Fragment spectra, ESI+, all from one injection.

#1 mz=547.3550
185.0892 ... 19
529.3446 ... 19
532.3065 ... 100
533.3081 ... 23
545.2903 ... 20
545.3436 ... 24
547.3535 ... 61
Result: Ion formula probably C30H52NaO7+. This scan alone may not settle the call. Much of the strong signal is not assigned to this ion. Eluted at 374 s.

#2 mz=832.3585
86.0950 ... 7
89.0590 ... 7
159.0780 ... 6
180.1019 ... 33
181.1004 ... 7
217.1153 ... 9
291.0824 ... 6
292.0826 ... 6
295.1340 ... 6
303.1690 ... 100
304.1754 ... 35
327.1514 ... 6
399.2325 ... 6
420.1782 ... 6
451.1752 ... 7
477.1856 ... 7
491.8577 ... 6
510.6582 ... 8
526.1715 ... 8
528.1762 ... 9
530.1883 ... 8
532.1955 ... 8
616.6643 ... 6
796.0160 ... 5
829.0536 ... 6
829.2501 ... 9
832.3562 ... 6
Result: Fragments with one fitting formula: 89.0590 C4H9O2+, 86.0950 C5H12N+. Eluted at 252 s.

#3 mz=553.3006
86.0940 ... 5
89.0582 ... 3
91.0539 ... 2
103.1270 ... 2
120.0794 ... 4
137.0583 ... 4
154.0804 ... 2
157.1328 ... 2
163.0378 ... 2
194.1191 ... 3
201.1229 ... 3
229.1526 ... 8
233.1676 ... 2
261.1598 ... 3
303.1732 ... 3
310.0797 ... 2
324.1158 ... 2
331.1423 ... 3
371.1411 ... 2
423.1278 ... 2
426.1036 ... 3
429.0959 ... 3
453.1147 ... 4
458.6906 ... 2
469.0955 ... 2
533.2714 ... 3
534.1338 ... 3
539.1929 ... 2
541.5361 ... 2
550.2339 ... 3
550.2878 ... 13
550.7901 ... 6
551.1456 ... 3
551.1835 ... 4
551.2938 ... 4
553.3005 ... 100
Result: Fragments with one fitting formula: 157.1328 C8H17N2O+, 120.0794 C8H10N+, 91.0539 C7H7+, 89.0582 C4H9O2+. Often a marker: 120.0794 (phenylalanine immonium), 91.0539 (benzyl or tropylium), 89.0582 (polyethylene glycol unit); isomers are possible. Eluted at 232 s.

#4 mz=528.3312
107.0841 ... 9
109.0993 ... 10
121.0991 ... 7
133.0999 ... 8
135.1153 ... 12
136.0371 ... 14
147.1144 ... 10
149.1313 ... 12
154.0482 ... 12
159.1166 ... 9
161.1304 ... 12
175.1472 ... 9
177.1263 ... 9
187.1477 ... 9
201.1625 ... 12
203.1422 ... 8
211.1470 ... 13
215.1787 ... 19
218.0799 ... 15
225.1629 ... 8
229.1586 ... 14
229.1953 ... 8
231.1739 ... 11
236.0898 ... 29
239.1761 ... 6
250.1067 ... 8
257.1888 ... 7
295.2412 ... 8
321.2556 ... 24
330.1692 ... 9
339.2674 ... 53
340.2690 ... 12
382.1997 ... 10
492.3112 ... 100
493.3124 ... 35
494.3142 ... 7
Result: Fragments: 339.2674 C24H35O+, 321.2556 C24H33+, 236.0898 C12H14NO4+, 215.1787 C16H23+. C31H46NO6+; most likely C31H45NO6 as [M+H]+. No structure assigned. Likely class: Steroids and steroid derivatives. Eluted at 370 s.
Candidates for C31H45NO6 [M+H]+, with the chance of each: CC(CCC(=O)Nc1ccc(O)c(C(=O)O)c1)C1CCC2C3CCC4CC(O)CCC4(C)C3CC(O)C12C (in silico): 18%; CC(CCC(=O)Nc1ccc(O)c(C(=O)O)c1)C1CCC2C3C(O)CC4CC(O)CCC4(C)C3CCC12C: 6%; other: 76%

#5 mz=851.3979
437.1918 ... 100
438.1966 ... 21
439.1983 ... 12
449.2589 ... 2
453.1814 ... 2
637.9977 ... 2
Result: Ion formula probably C48H60NaO12+. Eluted at 348 s.

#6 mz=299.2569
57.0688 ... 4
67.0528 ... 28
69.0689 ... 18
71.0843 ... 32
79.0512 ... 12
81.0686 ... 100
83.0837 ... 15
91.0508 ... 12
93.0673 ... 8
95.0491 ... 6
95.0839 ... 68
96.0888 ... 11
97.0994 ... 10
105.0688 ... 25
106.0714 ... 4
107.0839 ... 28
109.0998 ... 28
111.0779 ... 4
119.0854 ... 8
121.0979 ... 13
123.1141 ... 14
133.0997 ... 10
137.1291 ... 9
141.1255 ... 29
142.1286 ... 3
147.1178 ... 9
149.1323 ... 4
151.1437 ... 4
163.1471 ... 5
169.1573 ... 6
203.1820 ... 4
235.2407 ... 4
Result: C18H35O3+; most likely C18H34O3 as [M+H]+. No structure assigned. Likely class: Fatty Acyls. Eluted at 440 s.
Candidates for C18H34O3 [M+H]+, with the chance of each: 9-Oxooctadecanoic acid, CCCCCCCCCC(=O)CCCCCCCC(=O)O: 46%; 10-Oxooctadecanoic acid, CCCCCCCCC(=O)CCCCCCCCC(=O)O: 5%; FA 18:1+1O, CCCCCCCCC1OC1CCCCCCCC(=O)O: 4%; other: 45%

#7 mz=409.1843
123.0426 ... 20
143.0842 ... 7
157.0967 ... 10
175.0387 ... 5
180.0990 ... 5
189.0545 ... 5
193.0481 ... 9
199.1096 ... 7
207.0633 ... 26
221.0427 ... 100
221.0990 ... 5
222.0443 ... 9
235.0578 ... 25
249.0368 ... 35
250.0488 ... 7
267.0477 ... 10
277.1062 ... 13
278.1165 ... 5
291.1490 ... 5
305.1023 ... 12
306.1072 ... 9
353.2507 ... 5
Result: Ion formula probably C21H29O8+. Eluted at 285 s.
Candidates for C21H28O8 [M+H]+, with the chance of each: Altissimacoumarin E, COc1cc2ccc(=O)oc2c(OC)c1OCC(O)C(C)(O)CCC1OC1(C)C: 13%; COc1cc2ccc(=O)oc2c(OC)c1OCC(O)C1(C)CCC(C(C)(C)O)O1: 6%; other: 81%

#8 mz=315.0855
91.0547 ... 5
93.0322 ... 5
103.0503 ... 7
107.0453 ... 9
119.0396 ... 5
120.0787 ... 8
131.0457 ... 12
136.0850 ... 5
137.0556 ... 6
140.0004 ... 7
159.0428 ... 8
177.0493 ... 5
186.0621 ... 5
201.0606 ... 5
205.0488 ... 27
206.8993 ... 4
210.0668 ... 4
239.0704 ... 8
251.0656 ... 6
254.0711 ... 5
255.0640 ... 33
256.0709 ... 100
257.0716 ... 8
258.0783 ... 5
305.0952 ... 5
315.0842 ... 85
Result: Losses from the precursor: C2H4O2 to 255.0640. Ion formula probably C17H15O6+. Eluted at 226 s.

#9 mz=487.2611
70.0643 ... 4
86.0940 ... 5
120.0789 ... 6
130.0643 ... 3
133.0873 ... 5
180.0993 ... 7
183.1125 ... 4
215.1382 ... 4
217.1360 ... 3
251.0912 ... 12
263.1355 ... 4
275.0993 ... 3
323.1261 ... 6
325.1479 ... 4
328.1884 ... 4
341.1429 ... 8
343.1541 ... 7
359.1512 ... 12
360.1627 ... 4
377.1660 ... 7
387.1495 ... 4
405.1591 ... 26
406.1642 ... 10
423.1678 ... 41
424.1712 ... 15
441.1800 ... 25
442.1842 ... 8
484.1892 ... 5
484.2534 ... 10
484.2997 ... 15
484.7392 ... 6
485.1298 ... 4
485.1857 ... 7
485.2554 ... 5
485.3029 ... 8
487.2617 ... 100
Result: Fragments with one fitting formula: 130.0643 C9H8N+, 70.0643 C4H8N+. Eluted at 224 s.

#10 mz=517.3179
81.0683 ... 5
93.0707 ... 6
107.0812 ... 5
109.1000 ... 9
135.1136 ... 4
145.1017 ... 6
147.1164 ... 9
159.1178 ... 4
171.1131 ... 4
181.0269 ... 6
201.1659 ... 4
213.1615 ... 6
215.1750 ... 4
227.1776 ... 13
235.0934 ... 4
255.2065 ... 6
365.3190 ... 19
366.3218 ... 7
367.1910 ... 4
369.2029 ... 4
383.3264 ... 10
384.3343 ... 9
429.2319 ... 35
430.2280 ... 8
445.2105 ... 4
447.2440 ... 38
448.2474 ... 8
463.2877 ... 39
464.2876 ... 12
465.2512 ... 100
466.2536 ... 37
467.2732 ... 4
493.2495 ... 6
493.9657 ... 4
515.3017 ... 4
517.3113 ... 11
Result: Ion formula C27H49O7S+; adduct and structure open. This scan alone may not settle the call. Much of the strong signal is not assigned to this ion. Eluted at 331 s.

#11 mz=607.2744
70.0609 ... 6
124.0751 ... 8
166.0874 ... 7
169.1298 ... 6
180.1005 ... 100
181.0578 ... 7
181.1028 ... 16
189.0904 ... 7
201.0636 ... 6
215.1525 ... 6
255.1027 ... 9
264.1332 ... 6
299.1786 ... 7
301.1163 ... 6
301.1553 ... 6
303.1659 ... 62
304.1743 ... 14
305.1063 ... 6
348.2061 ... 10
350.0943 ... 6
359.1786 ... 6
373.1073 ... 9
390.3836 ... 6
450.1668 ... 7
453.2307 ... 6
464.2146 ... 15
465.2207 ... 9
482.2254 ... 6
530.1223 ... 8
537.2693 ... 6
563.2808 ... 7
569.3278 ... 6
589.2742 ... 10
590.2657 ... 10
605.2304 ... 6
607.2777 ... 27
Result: Ion formula probably C31H43O12+. This spectrum alone may not be enough to confirm it. Eluted at 252 s.

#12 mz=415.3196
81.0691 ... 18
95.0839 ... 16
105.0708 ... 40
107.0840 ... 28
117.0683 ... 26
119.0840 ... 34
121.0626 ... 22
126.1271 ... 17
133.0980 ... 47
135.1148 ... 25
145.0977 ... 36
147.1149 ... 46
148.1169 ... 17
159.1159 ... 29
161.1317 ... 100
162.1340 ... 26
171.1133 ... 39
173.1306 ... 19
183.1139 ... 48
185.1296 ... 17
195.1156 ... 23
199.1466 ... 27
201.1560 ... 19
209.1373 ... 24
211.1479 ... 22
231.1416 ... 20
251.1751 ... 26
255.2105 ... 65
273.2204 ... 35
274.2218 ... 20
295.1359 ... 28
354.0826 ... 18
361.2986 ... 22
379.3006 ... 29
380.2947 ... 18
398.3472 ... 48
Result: Fragments: 183.1139 C14H15+, 161.1317 C12H17+. Ion formula C27H43O3+; adduct and structure open. Eluted at 304 s.

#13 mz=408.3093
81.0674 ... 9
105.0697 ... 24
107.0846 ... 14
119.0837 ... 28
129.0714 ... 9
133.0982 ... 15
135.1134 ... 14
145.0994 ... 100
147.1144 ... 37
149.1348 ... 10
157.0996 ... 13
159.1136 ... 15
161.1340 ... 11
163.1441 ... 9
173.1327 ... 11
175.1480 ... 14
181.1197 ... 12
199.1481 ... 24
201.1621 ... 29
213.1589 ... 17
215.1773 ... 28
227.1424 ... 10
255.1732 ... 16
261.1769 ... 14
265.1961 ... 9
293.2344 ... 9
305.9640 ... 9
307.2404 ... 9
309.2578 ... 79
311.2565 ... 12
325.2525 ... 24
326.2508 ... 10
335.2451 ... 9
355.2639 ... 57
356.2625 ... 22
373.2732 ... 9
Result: Ion formula C24H42NO4+; adduct and structure open. This ion alone may not settle the call. Eluted at 342 s.

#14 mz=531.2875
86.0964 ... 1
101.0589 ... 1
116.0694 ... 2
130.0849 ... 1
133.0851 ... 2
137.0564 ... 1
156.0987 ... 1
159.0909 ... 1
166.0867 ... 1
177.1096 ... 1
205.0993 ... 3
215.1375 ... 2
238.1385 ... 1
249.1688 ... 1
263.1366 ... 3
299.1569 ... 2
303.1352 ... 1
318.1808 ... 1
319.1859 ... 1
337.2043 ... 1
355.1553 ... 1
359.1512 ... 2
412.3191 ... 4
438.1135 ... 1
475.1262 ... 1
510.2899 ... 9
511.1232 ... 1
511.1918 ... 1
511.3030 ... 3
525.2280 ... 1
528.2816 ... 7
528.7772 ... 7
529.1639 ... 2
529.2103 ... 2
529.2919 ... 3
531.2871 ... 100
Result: Fragments with one fitting formula: 116.0694 C5H10NO2+, 86.0964 C5H12N+. Often a marker: 86.0964 (leucine or isoleucine immonium); isomers are possible. Eluted at 228 s.

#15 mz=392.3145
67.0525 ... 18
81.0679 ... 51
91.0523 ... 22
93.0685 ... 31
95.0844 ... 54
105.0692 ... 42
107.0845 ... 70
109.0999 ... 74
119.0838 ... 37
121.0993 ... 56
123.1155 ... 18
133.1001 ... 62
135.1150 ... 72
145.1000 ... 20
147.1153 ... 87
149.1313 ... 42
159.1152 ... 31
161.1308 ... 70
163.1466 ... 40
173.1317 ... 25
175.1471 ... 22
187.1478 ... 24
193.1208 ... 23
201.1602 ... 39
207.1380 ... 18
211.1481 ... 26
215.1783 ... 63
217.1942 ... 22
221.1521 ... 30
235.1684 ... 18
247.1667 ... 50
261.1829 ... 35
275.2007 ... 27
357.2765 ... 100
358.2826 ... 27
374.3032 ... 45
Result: Losses from the precursor: H2O to 374.3032, H2O + NH3 to 357.2765. Peaks explained: 357.2765 C24H37O2+, 147.1153 C11H15+, 109.0999 C8H13+. Tentatively CC(CCC(=O)O)C1CCC2C3C(O)CC4CC(N)CCC4(C)C3CCC12C or a related isomer (C24H41NO3, [M+H]+). Likely class: Steroids and steroid derivatives. Eluted at 289 s.
Candidates for C24H41NO3 [M+H]+, with the chance of each: CC(CCC(=O)O)C1CCC2C3C(O)CC4CC(N)CCC4(C)C3CCC12C: 11%; CC(CCC(=O)O)C1CCC2C3CCC4CC(N)CCC4(C)C3CC(O)C12C: 8%; other: 81%

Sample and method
Species: Homo sapiens
MS platform: maXis
Preparation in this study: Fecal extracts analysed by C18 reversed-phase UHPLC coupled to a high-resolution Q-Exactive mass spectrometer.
Material: feces
Clinical group: ulcerative colitis
Title: IBD Severity Part 2 Human Samples
Tags: Human, IBD, Fecal, Serum
